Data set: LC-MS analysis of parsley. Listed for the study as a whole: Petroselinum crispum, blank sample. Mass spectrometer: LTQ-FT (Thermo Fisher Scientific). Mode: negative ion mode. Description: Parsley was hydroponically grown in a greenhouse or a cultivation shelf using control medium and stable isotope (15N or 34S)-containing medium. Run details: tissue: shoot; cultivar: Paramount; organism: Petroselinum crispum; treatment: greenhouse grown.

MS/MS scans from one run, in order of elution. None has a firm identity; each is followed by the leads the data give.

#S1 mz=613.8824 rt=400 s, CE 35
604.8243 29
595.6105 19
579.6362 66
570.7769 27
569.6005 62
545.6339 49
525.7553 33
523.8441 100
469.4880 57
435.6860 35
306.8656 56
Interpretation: Likely inorganic or metal-containing ion. The spectrum may be mixed.

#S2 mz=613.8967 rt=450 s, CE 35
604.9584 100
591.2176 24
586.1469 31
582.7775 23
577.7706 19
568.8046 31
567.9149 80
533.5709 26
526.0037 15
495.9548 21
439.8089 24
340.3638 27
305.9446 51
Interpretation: Likely inorganic or metal-containing ion.

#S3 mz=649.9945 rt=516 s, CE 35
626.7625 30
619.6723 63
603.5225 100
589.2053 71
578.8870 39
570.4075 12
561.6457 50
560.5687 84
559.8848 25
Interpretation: Likely inorganic or metal-containing ion. The spectrum may be mixed.

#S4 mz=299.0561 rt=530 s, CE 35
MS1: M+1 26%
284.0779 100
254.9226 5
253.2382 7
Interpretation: Tentative composition C16H11O6-. Some main peaks are unassigned, so the spectrum may be mixed.

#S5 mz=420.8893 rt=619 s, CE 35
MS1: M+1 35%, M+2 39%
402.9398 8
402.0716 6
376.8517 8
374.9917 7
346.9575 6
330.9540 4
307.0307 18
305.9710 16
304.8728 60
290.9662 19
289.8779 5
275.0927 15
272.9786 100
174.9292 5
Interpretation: Likely inorganic or metal-containing ion.

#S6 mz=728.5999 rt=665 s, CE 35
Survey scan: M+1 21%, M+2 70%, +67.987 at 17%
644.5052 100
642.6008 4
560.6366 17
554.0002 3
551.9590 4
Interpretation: Ranked ion formulas (unconfirmed): C49H78NO3-, score 0.11. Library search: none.

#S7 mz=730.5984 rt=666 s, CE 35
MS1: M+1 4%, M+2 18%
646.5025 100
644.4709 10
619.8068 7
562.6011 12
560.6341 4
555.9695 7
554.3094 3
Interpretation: Ranked ion formulas (unconfirmed): C45H80NO6-, score 0.22. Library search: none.

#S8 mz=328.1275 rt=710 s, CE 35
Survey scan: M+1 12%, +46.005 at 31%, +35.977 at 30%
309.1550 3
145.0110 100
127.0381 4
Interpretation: Ranked ion formulas (unconfirmed): C15H17F3N3O2-, score 0.10. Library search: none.

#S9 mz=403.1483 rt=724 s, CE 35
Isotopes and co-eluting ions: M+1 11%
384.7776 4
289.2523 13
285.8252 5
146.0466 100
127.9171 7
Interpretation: Ranked ion formulas (unconfirmed): C13H28N2O10P-, score 0.15. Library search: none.

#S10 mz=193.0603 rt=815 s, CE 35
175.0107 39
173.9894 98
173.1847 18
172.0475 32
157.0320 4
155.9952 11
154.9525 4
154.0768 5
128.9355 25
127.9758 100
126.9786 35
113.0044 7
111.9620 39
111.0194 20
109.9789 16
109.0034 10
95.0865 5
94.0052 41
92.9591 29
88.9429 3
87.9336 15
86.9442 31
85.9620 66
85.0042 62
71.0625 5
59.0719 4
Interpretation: No formula scored well. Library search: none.

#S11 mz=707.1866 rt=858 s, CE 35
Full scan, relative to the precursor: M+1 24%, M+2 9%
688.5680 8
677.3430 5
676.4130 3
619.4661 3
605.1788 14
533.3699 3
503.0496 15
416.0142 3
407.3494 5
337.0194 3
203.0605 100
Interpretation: Ranked ion formulas (unconfirmed): C29H41O16P2-, score 0.49. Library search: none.

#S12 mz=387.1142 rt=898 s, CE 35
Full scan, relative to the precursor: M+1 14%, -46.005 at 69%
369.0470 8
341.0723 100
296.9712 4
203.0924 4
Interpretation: Neutral losses: C2H6O to 341.0723. Peaks explained: 341.0723 C11H17O12-, 203.0924 C9H15O5-. Tentative composition C13H23O13-.

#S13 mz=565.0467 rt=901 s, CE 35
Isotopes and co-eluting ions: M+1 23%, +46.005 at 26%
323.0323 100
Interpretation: Tentatively Uridine diphosphate glucose, O=c1nc(O)ccn1C1OC(COP(=O)(O)OP(=O)(O)OC2OC(CO)C(O)C(O)C2O)C(O)C1O or a related isomer (C15H24N2O17P2, [M-H]-). Class: Pyrimidine nucleotides.
Candidates for C15H24N2O17P2 [M-H]-, with the chance of each: Uridine diphosphate glucose, O=c1nc(O)ccn1C1OC(COP(=O)(O)OP(=O)(O)OC2OC(CO)C(O)C(O)C2O)C(O)C1O (0.56) | O=c1ccn(C2OC(COP(=O)(O)OP(=O)(O)OC3OC(C(O)CO)C(O)C3O)C(O)C2O)c(=O)[nH]1 (0.14) | O=c1ccn(C2OC(COP(=O)(O)OP(=O)(O)OC3C(O)C(O)C(O)C(O)C3O)C(O)C2O)c(=O)[nH]1 (0.06) | O=c1ccn(C2OC(COP(=O)(O)OP(=O)(O)OCC3(O)OC(CO)C(O)C3O)C(O)C2O)c(=O)[nH]1 (0.05) | O=c1ccn(C2OC(COP(=O)(O)OP(=O)(O)OCC3OC(O)C(O)C(O)C3O)C(O)C2O)c(=O)[nH]1 (0.04) | not listed (0.15)

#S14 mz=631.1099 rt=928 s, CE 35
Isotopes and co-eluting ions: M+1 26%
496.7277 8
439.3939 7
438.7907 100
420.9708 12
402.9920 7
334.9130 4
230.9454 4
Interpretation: Likely inorganic or metal-containing ion.

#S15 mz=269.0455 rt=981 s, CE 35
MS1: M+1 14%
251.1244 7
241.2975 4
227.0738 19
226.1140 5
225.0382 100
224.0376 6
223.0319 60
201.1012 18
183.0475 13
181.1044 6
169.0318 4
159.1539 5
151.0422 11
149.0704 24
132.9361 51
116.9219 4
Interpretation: Tentative composition C15H9O5-. Some main peaks are unassigned, so the spectrum may be mixed.

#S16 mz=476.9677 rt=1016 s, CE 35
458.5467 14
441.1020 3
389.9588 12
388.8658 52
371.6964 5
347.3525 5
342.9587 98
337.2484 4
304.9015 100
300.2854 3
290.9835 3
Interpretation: Likely inorganic or metal-containing ion.
